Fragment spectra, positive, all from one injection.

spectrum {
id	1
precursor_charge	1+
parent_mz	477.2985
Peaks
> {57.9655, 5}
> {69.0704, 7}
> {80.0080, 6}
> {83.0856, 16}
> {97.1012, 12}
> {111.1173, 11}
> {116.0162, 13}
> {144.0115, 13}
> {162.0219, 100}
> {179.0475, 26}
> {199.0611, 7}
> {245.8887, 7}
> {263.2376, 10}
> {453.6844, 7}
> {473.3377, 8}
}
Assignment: Fragments with one fitting formula: 111.1173 C8H15+, 97.1012 C7H13+, 83.0856 C6H11+, 69.0704 C5H9+. No formula scored well. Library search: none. Observed at 4.8 min.

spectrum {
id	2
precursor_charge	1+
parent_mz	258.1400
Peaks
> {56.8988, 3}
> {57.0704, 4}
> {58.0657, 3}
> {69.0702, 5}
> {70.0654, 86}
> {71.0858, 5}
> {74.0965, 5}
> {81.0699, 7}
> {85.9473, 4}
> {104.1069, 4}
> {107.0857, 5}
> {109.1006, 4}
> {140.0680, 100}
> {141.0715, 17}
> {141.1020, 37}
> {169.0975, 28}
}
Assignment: Fragments with one fitting formula: 141.1020 C7H13N2O+. No formula scored well. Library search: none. Observed at 5.2 min.

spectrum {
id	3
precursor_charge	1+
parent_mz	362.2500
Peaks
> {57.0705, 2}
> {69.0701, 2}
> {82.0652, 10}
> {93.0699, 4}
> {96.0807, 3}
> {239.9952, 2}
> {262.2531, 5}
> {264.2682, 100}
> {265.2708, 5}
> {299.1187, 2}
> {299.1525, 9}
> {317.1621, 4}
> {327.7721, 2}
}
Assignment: Formula candidates: C22H36NOS+ (score 0.58, explains 67%). If right, neutral C22H35NOS, [M+H]+. If C22H36NOS+: assigned ions: 264.2682 C18H34N+, 262.2531 C18H32N+, 93.0699 C7H9+, 82.0652 C5H8N+. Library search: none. Observed at 5.6 min.

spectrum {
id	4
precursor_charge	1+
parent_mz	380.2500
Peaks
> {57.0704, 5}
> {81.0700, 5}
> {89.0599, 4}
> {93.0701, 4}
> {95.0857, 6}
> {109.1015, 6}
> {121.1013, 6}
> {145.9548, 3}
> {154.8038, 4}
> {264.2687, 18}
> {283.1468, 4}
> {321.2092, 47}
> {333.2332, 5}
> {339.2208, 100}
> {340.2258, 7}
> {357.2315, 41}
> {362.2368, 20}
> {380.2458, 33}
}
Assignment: Fragments with one fitting formula: 121.1013 C9H13+, 109.1015 C8H13+, 95.0857 C7H11+, 81.0700 C6H9+. No formula scored well. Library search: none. Observed at 6.8 min.

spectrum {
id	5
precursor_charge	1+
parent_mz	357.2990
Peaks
> {57.0703, 47} (C4H9+)
> {67.0546, 25} (C5H7+)
> {69.0702, 34} (C5H9+)
> {71.0858, 53} (C5H11+)
> {81.0701, 54} (C6H9+)
> {83.0855, 25} (C6H11+)
> {85.1014, 14} (C6H13+)
> {93.0699, 17} (C7H9+)
> {95.0857, 50} (C7H11+)
> {97.1011, 17} (C7H13+)
> {109.1012, 26} (C8H13+)
> {112.0278, 67}
> {121.1012, 35} (C9H13+)
> {131.0014, 32}
> {149.0122, 26}
> {223.0484, 27}
> {224.1357, 30}
> {247.2416, 13} (C18H31+)
> {299.1898, 13}
> {336.2415, 100}
> {336.7430, 27}
> {339.2696, 13}
}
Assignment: Ion formula C21H41O4+; adduct and structure open. Estimated probability 0.98. Observed at 7.4 min.

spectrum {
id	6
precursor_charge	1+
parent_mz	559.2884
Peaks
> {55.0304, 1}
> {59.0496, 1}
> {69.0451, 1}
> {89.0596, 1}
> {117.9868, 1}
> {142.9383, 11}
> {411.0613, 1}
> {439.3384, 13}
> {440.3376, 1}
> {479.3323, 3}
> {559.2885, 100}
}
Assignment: Losses from the precursor: SO3 to 479.3323. Fragments with one fitting formula: 89.0596 C4H9O2+, 69.0451 C3H5N2+, 59.0496 C3H7O+. No formula scored well. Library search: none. Observed at 7.5 min.

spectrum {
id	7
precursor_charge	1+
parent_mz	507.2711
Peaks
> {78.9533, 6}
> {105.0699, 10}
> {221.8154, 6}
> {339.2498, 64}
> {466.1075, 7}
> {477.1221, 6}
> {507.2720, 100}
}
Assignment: Tentative composition C29H40NaO6+. This ion alone may not settle the call. Observed at 7.5 min.

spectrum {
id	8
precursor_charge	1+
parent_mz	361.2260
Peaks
> {51.0617, 3}
> {81.0696, 6} (C6H9+)
> {91.0543, 4} (C7H7+)
> {93.0699, 4} (C7H9+)
> {95.0854, 4} (C7H11+)
> {105.0692, 5} (C8H9+)
> {109.0340, 3}
> {119.0852, 7} (C9H11+)
> {121.1010, 5} (C9H13+)
> {130.0655, 7} (C9H8N+)
> {177.0137, 3}
> {195.1362, 3}
> {220.9721, 3}
> {229.1453, 4} (C15H19NO+•)
> {244.1691, 38} (C16H22NO+)
> {297.1730, 3}
> {321.1509, 8}
> {361.2276, 100} (C24H29N2O+ precursor)
}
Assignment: Tentative composition C24H29N2O+. A better scan would help confirm this. Estimated probability 0.67. Observed at 7.6 min.
Candidates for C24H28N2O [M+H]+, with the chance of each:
5,7-ditert-butyl-2-(1H-indol-3-ylmethyl)-1,3-benzoxazole, CC(C)(C)c1cc(C(C)(C)C)c2oc(Cc3c[nH]c4ccccc34)nc2c1 0.27
CC(C)(C)c1ccc2c(c1)C1OCCCC1C(c1cccc3[nH]ccc13)N2 0.03
something else 0.70

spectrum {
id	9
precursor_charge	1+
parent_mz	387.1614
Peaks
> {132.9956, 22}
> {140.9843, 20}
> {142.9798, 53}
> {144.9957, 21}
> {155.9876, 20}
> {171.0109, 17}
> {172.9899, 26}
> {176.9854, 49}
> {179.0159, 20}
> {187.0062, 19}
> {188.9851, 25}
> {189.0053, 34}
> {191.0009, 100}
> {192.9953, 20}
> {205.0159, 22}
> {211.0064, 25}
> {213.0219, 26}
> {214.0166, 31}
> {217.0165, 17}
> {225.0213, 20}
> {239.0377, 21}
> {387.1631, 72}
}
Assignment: Reads as calcium adduct ion (CaC16H31N2O4S+). Estimated probability 0.79. Observed at 7.8 min.

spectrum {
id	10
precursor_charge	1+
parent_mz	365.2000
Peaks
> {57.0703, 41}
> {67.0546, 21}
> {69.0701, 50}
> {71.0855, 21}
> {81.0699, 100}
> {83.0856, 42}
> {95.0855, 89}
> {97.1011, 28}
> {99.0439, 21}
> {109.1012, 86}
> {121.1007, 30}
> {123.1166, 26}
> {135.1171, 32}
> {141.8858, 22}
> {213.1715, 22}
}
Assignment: Formula candidates: C18H29N4O2S+ (score 0.64, explains 95%). If right, neutral C18H28N4O2S, [M+H]+. If C18H29N4O2S+: fragment formulas: 213.1715 C10H21N4O+, 135.1171 C10H15+, 123.1166 C9H15+, 121.1007 C9H13+, 109.1012 C8H13+, 99.0439 C5H7O2+, 97.1011 C7H13+, 95.0855 C7H11+, 83.0856 C6H11+, 81.0699 C6H9+, 71.0855 C5H11+, 69.0701 C5H9+, 67.0546 C5H7+, 57.0703 C4H9+. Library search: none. Observed at 8.5 min.

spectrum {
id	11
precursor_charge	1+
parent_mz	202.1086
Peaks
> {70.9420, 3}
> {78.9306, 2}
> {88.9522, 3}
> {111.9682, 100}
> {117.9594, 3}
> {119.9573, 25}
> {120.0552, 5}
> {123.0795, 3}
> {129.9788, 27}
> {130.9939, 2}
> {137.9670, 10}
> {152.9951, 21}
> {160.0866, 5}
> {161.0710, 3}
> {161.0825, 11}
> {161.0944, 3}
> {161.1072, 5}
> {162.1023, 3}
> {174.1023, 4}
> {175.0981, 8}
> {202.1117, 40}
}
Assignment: Tentative composition C10H12N5+. The call may need more than this one scan. Much of the strong signal is not assigned to this ion. Observed at 8.8 min.

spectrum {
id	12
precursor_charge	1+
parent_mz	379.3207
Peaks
> {57.0704, 20} (C4H9+)
> {58.9481, 14}
> {59.0499, 18} (C3H7O+)
> {67.0547, 26} (C5H7+)
> {69.0702, 34} (C5H9+)
> {71.0858, 29} (C5H11+)
> {81.0703, 33} (C6H9+)
> {83.0855, 100} (C6H11+)
> {95.0855, 93} (C7H11+)
> {99.0441, 24} (C5H7O2+)
> {106.9741, 18}
> {109.1010, 71} (C8H13+)
> {127.0755, 38} (C7H11O2+)
> {139.0764, 18}
> {151.0756, 26} (C9H11O2+)
> {203.1826, 19}
> {236.2460, 17}
> {293.3383, 19}
> {348.2640, 17}
}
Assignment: Tentative composition C24H43O3+. Estimated probability 0.77. Observed at 8.8 min.

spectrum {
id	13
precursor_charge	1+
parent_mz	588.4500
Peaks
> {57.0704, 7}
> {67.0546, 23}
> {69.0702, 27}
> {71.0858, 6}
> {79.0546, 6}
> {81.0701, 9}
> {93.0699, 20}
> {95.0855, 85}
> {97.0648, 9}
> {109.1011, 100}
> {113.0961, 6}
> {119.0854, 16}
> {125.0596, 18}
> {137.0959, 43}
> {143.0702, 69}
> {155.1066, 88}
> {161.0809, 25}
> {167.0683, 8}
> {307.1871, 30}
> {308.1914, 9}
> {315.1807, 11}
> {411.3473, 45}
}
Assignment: Fragments with one fitting formula: 161.0809 C7H13O4+, 155.1066 C9H15O2+, 143.0702 C7H11O3+, 137.0959 C9H13O+, 125.0596 C7H9O2+, 119.0854 C9H11+, 113.0961 C7H13O+, 109.1011 C8H13+, 97.0648 C6H9O+, 95.0855 C7H11+, 93.0699 C7H9+, 81.0701 C6H9+, 79.0546 C6H7+, 71.0858 C5H11+, 69.0702 C5H9+, 67.0546 C5H7+, 57.0704 C4H9+. No formula scored well. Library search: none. Observed at 8.9 min.

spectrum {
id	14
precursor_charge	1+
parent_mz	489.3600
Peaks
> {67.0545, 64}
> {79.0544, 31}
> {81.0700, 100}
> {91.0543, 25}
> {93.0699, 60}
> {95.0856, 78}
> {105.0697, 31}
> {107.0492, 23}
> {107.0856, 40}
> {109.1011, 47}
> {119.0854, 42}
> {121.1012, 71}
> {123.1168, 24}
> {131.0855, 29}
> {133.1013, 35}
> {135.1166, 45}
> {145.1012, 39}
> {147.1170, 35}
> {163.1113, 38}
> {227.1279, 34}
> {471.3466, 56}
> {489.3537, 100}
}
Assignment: Formula candidates: C27H53O5S+ (score 0.63, explains 94%). If right, neutral C27H52O5S, [M+H]+. If C27H53O5S+: main product ions: 227.1279 C12H19O4+, 163.1113 C11H15O+, 147.1170 C11H15+, 145.1012 C11H13+, 135.1166 C10H15+, 133.1013 C10H13+, 131.0855 C10H11+, 123.1168 C9H15+, 121.1012 C9H13+, 119.0854 C9H11+, 109.1011 C8H13+, 107.0856 C8H11+, 107.0492 C7H7O+, 105.0697 C8H9+, 95.0856 C7H11+, 93.0699 C7H9+, 91.0543 C7H7+, 81.0700 C6H9+, 79.0544 C6H7+, 67.0545 C5H7+. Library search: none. Observed at 8.9 min.

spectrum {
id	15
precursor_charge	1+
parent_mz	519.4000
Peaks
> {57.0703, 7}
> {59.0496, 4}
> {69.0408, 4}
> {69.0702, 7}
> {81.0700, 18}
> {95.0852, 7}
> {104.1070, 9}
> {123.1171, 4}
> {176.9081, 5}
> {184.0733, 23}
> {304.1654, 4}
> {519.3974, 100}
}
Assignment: Fragments with one fitting formula: 123.1171 C9H15+, 104.1070 C5H14NO+, 95.0852 C7H11+, 81.0700 C6H9+, 69.0702 C5H9+, 59.0496 C3H7O+, 57.0703 C4H9+. Possible markers: 104.1070 (choline). No formula scored well. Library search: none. Observed at 9.0 min.

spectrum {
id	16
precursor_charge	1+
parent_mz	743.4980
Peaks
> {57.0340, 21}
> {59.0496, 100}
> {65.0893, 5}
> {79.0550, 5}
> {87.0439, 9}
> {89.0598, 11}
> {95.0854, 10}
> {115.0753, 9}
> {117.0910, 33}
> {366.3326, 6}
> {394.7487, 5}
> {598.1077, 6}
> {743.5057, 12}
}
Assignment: Fragments with one fitting formula: 117.0910 C6H13O2+, 115.0753 C6H11O2+, 95.0854 C7H11+, 89.0598 C4H9O2+, 87.0439 C4H7O2+, 59.0496 C3H7O+, 57.0340 C3H5O+. Formula candidates: C46H67N2O6+ (score 0.12, explains 74%). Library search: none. Observed at 9.1 min.

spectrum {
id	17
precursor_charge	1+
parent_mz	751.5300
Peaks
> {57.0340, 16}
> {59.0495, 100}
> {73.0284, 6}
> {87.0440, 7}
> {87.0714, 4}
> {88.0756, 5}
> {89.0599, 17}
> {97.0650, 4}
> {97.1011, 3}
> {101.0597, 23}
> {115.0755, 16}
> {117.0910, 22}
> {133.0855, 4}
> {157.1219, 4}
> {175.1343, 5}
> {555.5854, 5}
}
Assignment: Fragments with one fitting formula: 117.0910 C6H13O2+, 115.0755 C6H11O2+, 101.0597 C5H9O2+, 89.0599 C4H9O2+, 87.0440 C4H7O2+, 73.0284 C3H5O2+, 59.0495 C3H7O+, 57.0340 C3H5O+. Possible markers: 89.0599 (polyethylene glycol unit). Formula candidates: C50H71O5+ (score 0.43, explains 84%); C41H76NaO10+ (score 0.11, explains 88%). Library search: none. Observed at 9.5 min.

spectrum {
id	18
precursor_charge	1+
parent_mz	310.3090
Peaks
> {55.0548, 15} (C4H7+)
> {57.0704, 17} (C4H9+)
> {60.0448, 29} (C2H6NO+)
> {69.0703, 25} (C5H9+)
> {71.0859, 19} (C5H11+)
> {72.9374, 9}
> {83.0857, 26} (C6H11+)
> {85.1011, 14} (C6H13+)
> {97.1012, 18} (C7H13+)
> {111.1167, 12} (C8H15+)
> {113.9636, 13}
> {114.9562, 3}
> {141.9587, 29}
> {159.9692, 24}
> {161.9695, 4}
> {182.9847, 11}
> {221.8850, 4}
> {245.8750, 3}
> {268.2996, 37} (C18H38N+)
> {269.0449, 4}
> {293.2402, 14}
> {310.3096, 100} (C20H40NO+ precursor)
}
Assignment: C20H40NO+; most likely C20H39NO as [M+H]+. No structure assigned. Estimated probability 0.74. Observed at 11.8 min.
Candidates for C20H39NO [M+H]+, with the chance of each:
N-[(Z)-octadec-9-enyl]acetamide, CCCCCCCCC=CCCCCCCCCNC(C)=O 0.22
something else 0.78

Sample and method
Species: Mus musculus
Acquired on: Q Exactive
Treatment: sleep deprivation
Extract: methanol-water (4:1)
Strain: C57BL/6N
Material: serum
Method: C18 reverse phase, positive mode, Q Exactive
Title: ONR Primary - plasma
